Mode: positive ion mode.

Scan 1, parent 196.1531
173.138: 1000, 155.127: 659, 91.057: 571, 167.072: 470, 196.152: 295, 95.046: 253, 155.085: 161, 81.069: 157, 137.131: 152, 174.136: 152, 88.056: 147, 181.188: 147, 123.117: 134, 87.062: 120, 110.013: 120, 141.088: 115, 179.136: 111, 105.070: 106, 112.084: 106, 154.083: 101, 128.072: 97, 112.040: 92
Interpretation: No annotation. Eluted at 4.0 min.

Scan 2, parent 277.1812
165.056: 1000 <C9H9O3+>, 221.117: 573 <C13H17O3+>, 147.044: 443 <C9H7O2+>, 277.177: 161, 166.057: 142, 203.110: 128, 259.171: 124 <C17H23O2+>, 119.049: 99 <C8H7O+>, 235.169: 94 <C15H23O2+>, 223.095: 78, 167.073: 73, 237.148: 73 <C14H21O3+>, 222.120: 71, 203.946: 69, 256.144: 69, 89.060: 64, 215.090: 57, 233.133: 55, 178.039: 53, 201.002: 46, 249.209: 41, 148.041: 39
Interpretation: Tentatively 3,5-Di-tert-butyl-4-hydroxycinnamic acid, (E)-, CC(C)(C)c1cc(C=CC(=O)O)cc(C(C)(C)C)c1O (C17H24O3, [M+H]+). Eluted at 4.3 min.
Ranked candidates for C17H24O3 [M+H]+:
- 3,5-Di-tert-butyl-4-hydroxycinnamic acid, (E)-, CC(C)(C)c1cc(C=CC(=O)O)cc(C(C)(C)C)c1O, p=0.63
- 3-(2,3-ditert-butyl-4-hydroxyphenyl)prop-2-enoic acid, CC(C)(C)c1c(O)ccc(C=CC(=O)O)c1C(C)(C)C, p=0.04
- not listed, p=0.33

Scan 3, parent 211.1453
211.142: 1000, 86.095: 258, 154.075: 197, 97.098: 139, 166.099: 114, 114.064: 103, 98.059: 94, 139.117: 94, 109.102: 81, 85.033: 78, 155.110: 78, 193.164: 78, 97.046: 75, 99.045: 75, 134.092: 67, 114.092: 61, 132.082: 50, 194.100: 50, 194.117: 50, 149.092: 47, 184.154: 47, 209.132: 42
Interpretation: Fragments with one fitting formula: 109.102 C8H13+. Eluted at 4.2 min.

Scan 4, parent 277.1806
165.055: 1000 <C9H9O3+>, 147.045: 609 <C9H7O2+>, 221.118: 553 <C13H17O3+>, 203.107: 166 <C13H15O2+>, 148.051: 162, 166.060: 100, 119.049: 90 <C8H7O+>, 235.172: 90 <C15H23O2+>, 89.062: 86, 204.118: 72, 161.089: 64, 277.180: 64 <C17H25O3+ precursor>, 113.096: 60 <C7H13O+>, 99.990: 52, 247.214: 52, 97.065: 50 <C6H9O+>, 146.067: 48, 151.056: 46, 90.064: 44, 181.096: 44, 217.034: 44, 131.053: 42
Interpretation: Tentatively 3,5-Di-tert-butyl-4-hydroxycinnamic acid, (E)-, CC(C)(C)c1cc(C=CC(=O)O)cc(C(C)(C)C)c1O (C17H24O3, [M+H]+). Class: Cinnamic acids and derivatives. Eluted at 4.3 min.
Ranked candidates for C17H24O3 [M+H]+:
- 3,5-Di-tert-butyl-4-hydroxycinnamic acid, (E)-, CC(C)(C)c1cc(C=CC(=O)O)cc(C(C)(C)C)c1O, p=0.66
- 6,8-ditert-butyl-2-hydroxy-2,3-dihydrochromen-4-one, CC(C)(C)c1cc2c(c(C(C)(C)C)c1)OC(O)CC2=O, p=0.04
- not listed, p=0.30

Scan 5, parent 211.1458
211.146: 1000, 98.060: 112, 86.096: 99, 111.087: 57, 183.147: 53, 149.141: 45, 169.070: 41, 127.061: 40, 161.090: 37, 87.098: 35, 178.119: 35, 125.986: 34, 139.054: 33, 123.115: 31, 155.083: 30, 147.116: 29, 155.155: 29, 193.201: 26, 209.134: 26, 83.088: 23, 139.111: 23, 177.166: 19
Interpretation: Ion formula C11H19N2O2+; adduct and structure open. A better scan would help confirm this. Eluted at 4.2 min.

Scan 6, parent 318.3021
318.301: 1000 <C18H40NO3+ precursor>, 270.278: 296 <C17H36NO+>, 88.076: 111 <C4H10NO+>, 118.084: 41, 173.076: 33, 174.134: 33, 199.066: 33, 271.288: 32, 213.164: 31, 169.065: 28, 268.867: 28, 282.266: 27, 284.178: 26, 107.047: 24, 119.009: 24, 179.177: 24, 300.282: 24, 97.065: 22 <C6H9O+>, 277.176: 22, 105.069: 21 <C8H9+>, 174.093: 21, 145.071: 20
Interpretation: Ion formula probably C18H40NO3+. Eluted at 4.0 min.

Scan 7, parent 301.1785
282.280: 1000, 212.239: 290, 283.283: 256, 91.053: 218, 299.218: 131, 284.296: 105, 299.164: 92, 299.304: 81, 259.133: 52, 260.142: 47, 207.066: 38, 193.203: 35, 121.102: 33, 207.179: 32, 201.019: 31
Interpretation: Ion formula probably C17H26NaO3+. Much of the strong signal is not assigned to this ion. Eluted at 4.3 min.

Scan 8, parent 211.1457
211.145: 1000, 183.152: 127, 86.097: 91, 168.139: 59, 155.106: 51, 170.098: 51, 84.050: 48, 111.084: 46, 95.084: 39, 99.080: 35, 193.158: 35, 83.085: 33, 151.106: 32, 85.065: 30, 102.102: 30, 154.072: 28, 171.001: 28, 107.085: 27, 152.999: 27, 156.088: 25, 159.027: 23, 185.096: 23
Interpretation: Ion formula probably C11H19N2O2+. Eluted at 4.2 min.

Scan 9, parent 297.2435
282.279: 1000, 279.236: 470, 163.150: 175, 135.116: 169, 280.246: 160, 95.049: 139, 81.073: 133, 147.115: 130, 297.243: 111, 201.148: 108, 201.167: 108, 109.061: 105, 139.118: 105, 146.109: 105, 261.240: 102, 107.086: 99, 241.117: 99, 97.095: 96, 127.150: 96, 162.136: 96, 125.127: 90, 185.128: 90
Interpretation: Ion formula C18H33O3+; adduct and structure open. Much of the strong signal is not assigned to this ion. Eluted at 4.0 min.

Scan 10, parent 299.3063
282.281: 1000 <C18H36NO+>, 283.284: 248, 299.308: 126 <C18H39N2O+ precursor>
Interpretation: Ion formula probably C18H39N2O+. The call may need more than this one scan. Eluted at 4.3 min.

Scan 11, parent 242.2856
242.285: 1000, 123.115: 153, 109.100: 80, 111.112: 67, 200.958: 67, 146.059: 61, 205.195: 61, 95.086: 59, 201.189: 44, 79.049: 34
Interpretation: Ion formula probably C16H36N+. Eluted at 4.2 min.

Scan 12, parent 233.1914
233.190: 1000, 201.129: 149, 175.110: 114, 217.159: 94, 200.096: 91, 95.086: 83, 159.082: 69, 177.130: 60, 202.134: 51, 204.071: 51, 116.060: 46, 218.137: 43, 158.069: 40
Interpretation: Ion formula C16H25O+; adduct and structure open. A better scan would help confirm this. Eluted at 4.2 min.

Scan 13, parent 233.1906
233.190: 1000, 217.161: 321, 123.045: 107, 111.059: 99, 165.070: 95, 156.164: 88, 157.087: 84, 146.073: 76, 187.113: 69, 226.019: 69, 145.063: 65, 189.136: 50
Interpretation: Ion formula C16H25O+; adduct and structure open. A better scan would help confirm this. Eluted at 4.1 min.

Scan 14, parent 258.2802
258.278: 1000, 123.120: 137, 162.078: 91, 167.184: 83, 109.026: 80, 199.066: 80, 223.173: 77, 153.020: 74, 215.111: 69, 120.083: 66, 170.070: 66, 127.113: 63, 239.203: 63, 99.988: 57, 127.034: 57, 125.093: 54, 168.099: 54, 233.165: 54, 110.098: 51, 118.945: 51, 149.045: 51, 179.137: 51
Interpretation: Ion formula probably C16H36NO+. Eluted at 4.3 min.

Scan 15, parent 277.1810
165.055: 1000 <C9H9O3+>, 221.118: 648 <C13H17O3+>, 147.045: 399 <C9H7O2+>, 203.106: 188 <C13H15O2+>, 222.122: 109, 166.059: 96, 119.051: 86 <C8H7O+>, 235.162: 50, 149.129: 38, 259.182: 38, 185.091: 36, 198.129: 34, 259.161: 33, 202.093: 31
Interpretation: Tentatively 3,5-Di-tert-butyl-4-hydroxycinnamic acid, (E)-, CC(C)(C)c1cc(C=CC(=O)O)cc(C(C)(C)C)c1O (C17H24O3, [M+H]+). Class: Cinnamic acids and derivatives. Eluted at 4.3 min.
Ranked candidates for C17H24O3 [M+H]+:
- 3,5-Di-tert-butyl-4-hydroxycinnamic acid, (E)-, CC(C)(C)c1cc(C=CC(=O)O)cc(C(C)(C)C)c1O, p=0.67
- 6,8-ditert-butyl-2-hydroxy-2,3-dihydrochromen-4-one, CC(C)(C)c1cc2c(c(C(C)(C)C)c1)OC(O)CC2=O, p=0.04
- not listed, p=0.29

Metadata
Source given for the study: Homo sapiens
MS platform: maXis
Material: culture supernatant
Medium: brain heart infusion broth
Strain: Lactobacillus crispatus EX533959VC07
Extract: SPE, 100% methanol elution
Method: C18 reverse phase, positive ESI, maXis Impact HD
Setting: aerobic
Project: HMP cultures full set
